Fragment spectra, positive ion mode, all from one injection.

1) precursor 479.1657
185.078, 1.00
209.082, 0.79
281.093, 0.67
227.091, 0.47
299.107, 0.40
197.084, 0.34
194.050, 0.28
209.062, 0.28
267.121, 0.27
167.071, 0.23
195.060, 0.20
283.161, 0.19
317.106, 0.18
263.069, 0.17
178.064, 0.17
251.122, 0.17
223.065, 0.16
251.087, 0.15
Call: Losses from the precursor: C6H12O6 to 299.107. Formula candidates: C22H27N2O10+, score 0.12. Eluted at 2.2 min.

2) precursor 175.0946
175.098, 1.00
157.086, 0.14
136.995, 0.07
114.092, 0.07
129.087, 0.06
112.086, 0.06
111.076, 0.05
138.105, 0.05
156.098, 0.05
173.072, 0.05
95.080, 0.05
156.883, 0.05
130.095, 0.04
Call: Tentative composition C8H15O4+. Eluted at 2.6 min.

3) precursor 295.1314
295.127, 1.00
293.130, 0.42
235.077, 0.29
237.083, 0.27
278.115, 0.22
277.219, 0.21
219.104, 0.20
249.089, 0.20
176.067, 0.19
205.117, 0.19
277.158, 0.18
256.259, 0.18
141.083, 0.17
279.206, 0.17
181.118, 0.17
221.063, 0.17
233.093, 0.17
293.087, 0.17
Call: Losses from the precursor: C2H6O to 249.089. Eluted at 2.8 min.

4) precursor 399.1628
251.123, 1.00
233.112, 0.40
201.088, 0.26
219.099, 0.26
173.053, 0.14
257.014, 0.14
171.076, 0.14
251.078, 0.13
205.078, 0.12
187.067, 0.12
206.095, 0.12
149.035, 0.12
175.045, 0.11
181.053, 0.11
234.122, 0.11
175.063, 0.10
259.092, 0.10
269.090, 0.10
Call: Losses from the precursor: C6H12O6 to 219.099. Eluted at 2.8 min.

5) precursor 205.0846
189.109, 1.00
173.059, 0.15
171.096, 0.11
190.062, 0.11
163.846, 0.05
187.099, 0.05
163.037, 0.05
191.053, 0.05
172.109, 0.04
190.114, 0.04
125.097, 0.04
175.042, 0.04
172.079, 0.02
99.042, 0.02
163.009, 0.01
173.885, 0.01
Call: Tentative composition C12H13O3+. May be an in-source fragment. Some main peaks are unassigned, so the spectrum may be mixed. Eluted at 3.1 min.

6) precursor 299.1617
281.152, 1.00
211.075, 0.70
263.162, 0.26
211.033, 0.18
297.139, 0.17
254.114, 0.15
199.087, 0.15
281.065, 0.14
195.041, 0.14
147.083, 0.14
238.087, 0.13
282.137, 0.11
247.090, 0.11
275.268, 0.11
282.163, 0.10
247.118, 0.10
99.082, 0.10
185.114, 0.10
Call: Losses from the precursor: NH3 to 282.137, H2O to 281.152. Formula candidates: C11H27N2O5S+, score 0.13. Eluted at 3.8 min.

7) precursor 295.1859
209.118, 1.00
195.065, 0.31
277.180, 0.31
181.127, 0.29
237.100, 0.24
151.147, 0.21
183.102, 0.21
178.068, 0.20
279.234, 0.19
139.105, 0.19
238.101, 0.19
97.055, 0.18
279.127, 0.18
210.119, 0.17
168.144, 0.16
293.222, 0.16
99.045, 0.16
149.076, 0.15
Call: Tentative composition C17H27O4+. This scan alone may not settle the call. Eluted at 3.8 min.

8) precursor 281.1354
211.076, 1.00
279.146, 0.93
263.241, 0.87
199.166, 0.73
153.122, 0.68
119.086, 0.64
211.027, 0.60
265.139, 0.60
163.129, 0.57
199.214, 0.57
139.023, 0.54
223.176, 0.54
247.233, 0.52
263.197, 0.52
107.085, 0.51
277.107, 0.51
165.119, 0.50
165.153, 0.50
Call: No confident match or formula. Eluted at 3.9 min.

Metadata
Source given for the study: environmental samples
Instrument: maXis
Material: soil swab near human cadaver
Treatment: cadaver decomposition
Setting: temperate forest facility
Method: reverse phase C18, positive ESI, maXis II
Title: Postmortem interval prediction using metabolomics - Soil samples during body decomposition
